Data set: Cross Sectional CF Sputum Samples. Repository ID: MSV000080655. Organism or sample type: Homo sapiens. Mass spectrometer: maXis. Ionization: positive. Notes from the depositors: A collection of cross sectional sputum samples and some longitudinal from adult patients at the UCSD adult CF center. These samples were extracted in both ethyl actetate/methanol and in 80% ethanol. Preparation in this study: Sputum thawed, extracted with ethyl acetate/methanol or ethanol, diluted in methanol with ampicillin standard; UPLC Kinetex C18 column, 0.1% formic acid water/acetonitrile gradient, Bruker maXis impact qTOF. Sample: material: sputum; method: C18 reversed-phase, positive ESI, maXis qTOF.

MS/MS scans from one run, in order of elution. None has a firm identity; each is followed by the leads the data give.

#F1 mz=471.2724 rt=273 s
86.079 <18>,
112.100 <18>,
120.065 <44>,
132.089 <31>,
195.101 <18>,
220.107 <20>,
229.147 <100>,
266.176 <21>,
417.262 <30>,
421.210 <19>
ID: No confident formula. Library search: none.

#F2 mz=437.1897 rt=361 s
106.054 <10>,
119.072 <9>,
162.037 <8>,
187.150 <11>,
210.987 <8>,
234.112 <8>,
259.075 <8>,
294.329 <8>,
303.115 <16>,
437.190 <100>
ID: Tentative composition C24H30NaO6+. A better scan would help confirm this.

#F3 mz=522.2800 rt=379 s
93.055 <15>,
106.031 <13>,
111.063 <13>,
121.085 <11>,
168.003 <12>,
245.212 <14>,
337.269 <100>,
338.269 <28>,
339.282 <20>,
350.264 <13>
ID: Tentative composition C24H45NO9P+. A better scan would help confirm this.

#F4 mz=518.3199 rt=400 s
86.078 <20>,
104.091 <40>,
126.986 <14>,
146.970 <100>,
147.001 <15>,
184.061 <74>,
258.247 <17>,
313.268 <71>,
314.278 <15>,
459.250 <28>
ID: Tentatively the lipid LPC 16:0 (C24H50NO7P, [M+Na]+).

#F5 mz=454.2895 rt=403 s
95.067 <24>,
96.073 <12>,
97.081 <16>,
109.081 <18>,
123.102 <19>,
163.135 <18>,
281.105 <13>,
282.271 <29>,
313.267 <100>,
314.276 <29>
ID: Ion formula C21H45NO7P+; adduct and structure open. A better scan would help confirm this.

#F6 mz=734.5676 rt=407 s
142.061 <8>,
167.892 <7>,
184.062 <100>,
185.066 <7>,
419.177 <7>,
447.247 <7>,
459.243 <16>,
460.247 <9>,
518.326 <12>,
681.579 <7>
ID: Tentative composition C40H81NO8P+.

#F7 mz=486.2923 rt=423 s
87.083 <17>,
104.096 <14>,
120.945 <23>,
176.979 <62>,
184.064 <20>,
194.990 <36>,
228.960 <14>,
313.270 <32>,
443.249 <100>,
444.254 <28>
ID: Tentative composition C23H46NNaO6P+. A better scan would help confirm this.

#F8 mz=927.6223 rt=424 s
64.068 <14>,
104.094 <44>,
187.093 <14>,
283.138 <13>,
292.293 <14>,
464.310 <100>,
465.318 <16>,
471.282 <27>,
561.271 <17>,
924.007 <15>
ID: Tentatively the lipid LPE O-18:2 (C23H46NO6P, [2M+H]+). Another ion of the same compound would help confirm this.
Assigned peaks: 561.271 C22H47N2O10P2+

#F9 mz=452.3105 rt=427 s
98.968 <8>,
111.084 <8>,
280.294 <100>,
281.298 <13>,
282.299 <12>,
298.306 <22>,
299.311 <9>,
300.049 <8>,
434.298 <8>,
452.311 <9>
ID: Ion formula C22H47NO6P+; adduct and structure open. A better scan would help confirm this.

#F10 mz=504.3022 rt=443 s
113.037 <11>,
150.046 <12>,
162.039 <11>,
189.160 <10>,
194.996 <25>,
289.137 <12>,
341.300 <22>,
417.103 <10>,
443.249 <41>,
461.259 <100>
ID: Tentative composition C23H48NNaO7P+. A better scan would help confirm this.

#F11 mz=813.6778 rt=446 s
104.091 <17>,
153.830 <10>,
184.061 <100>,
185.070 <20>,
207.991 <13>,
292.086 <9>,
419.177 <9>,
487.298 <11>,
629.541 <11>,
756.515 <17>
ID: Tentative composition C47H94N2O6P+. A better scan would help confirm this.

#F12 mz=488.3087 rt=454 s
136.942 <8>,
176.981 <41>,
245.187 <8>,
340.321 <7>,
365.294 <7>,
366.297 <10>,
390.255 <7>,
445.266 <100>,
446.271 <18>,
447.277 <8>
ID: Tentatively the lipid LPE O-18:1 (C23H48NO6P, [M+Na]+). A better scan would help confirm this.
Assigned peaks: 340.321 C21H42NO2+; 366.297 C20H41NNaO3+; 445.266 C21H43NaO6P+ (loss of C2H5N)

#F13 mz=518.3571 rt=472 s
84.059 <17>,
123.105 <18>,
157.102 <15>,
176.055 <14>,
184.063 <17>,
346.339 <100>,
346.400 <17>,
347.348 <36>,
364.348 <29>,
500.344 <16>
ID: Tentative composition C27H53NO6P+. A better scan would help confirm this.

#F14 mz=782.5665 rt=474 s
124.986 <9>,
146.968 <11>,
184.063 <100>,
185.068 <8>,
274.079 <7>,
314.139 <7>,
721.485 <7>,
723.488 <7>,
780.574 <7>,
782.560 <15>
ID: Tentative composition C44H81NO8P+. A better scan would help confirm this.

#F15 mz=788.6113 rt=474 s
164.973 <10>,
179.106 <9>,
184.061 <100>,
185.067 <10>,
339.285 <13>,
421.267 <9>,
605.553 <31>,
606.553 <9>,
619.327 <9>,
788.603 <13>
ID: C44H87NO8P+; most likely C44H86NO8P as [M+H]+. No structure assigned. A better scan would help confirm this.
Assigned peaks: 179.106 C11H15O2+; 184.061 C8H10NO4+

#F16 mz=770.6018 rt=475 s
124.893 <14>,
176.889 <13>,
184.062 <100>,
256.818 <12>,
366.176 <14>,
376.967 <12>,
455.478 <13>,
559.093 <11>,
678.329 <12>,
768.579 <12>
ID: Tentative composition C44H85NO7P+. A better scan would help confirm this.

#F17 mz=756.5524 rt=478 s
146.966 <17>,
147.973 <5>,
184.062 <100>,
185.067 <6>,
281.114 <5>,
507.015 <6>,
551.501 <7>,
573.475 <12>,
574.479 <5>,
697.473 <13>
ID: Tentatively the lipid PC 34:3 (C42H79NO8P, [M]+).
Assigned peaks: 184.062 C8H10NO4+; 281.114 C11H22O6P+; 551.501 C35H67O4+

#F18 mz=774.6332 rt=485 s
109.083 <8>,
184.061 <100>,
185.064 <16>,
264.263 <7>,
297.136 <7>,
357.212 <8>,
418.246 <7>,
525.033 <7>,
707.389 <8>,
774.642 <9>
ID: Probably PC O-36:1, C44H88NO7P, as [M+H]+. A better scan would help confirm this.
Assigned peaks: 184.061 C8H10NO4+; 774.642 C44H89NO7P+ (precursor)

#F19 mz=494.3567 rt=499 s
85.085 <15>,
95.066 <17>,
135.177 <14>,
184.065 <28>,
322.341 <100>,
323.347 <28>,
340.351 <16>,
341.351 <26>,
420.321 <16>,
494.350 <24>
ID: Tentative composition C25H53NO6P+. A better scan would help confirm this.

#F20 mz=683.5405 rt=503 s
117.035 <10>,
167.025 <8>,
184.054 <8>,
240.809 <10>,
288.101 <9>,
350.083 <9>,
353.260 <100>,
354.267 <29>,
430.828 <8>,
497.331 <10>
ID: Tentative composition C38H76NaO8+. A better scan would help confirm this. Much of the strong signal is not assigned to this ion.

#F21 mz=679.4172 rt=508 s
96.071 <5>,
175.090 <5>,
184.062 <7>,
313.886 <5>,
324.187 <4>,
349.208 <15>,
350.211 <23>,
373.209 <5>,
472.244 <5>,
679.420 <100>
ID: Ion formula C39H60NaO8+; adduct and structure open. Another ion of the same compound would help confirm this.

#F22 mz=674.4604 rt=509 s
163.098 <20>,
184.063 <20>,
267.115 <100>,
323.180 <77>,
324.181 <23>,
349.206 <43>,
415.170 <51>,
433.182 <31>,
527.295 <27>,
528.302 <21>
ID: Tentative composition C39H64NO8+. A better scan would help confirm this.

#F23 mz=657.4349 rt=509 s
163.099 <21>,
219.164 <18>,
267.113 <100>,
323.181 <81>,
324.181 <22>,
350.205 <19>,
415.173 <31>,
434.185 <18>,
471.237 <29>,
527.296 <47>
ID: Ion formula C39H61O8+; adduct and structure open. A better scan would help confirm this. Much of the strong signal is not assigned to this ion.

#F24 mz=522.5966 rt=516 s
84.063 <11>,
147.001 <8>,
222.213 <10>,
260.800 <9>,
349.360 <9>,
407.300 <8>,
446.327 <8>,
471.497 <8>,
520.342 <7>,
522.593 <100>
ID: Tentative composition C36H76N+.

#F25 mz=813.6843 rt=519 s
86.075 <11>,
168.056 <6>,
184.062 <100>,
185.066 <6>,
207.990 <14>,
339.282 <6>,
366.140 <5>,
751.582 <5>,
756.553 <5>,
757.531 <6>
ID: Tentative composition C47H94N2O6P+. A better scan would help confirm this.
Assigned peaks: 184.062 C11H8N2O+•

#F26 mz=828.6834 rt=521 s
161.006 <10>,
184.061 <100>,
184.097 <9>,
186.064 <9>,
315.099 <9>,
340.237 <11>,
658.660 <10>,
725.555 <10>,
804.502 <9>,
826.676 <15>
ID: Tentatively the lipid PC O-40:2 (C48H94NO7P, [M+H]+). A better scan would help confirm this.
Assigned peaks: 184.061 C8H10NO4+; 184.097 C9H14NO3+; 315.099 C14H20O6P+

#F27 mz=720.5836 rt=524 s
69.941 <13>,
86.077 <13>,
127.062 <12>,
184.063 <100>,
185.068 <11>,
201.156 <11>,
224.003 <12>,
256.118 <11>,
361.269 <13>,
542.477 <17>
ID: Tentative composition C40H83NO7P+. A better scan would help confirm this. Much of the strong signal is not assigned to this ion.

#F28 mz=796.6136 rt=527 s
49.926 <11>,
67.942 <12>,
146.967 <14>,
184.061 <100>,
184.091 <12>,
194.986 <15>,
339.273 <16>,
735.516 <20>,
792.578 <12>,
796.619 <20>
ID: Tentative composition C44H88NNaO7P+. Another ion of the same compound would help confirm this.

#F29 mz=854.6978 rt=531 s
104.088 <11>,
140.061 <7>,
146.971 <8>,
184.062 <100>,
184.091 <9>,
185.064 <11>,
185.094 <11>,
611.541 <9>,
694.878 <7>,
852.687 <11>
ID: Tentative composition C50H97NO7P+. A better scan would help confirm this.
Assigned peaks: 184.062 C8H10NO4+; 185.094 C6H18O4P+

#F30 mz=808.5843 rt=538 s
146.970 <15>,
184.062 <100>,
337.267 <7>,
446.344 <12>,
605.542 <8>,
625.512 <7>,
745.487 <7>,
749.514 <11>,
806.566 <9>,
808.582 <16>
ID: Tentative composition C46H83NO8P+. A better scan would help confirm this.

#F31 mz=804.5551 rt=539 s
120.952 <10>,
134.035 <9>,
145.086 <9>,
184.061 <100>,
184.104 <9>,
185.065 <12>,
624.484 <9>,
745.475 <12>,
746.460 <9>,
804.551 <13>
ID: Tentatively the lipid PC 38:7 (C46H78NO8P, [M+H]+). A better scan would help confirm this.
Assigned peaks: 145.086 C7H13O3+; 184.061 C8H10NO4+; 745.475 C43H70O8P+ (loss of C3H9N); 804.551 C46H79NO8P+ (precursor)

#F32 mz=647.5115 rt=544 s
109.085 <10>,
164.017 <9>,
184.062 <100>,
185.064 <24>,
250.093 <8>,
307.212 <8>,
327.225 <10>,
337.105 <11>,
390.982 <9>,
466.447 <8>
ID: Tentative composition C35H72N2O6P+. A better scan would help confirm this.

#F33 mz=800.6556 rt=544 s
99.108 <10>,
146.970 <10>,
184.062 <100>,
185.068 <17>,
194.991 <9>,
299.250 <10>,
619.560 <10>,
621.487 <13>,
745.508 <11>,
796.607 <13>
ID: Tentative composition C46H91NO7P+. A better scan would help confirm this.

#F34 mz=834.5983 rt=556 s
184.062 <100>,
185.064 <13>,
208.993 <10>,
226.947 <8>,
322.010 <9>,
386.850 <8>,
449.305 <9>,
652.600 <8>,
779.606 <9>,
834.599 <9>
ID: Tentative composition C48H85NO8P+. A better scan would help confirm this.
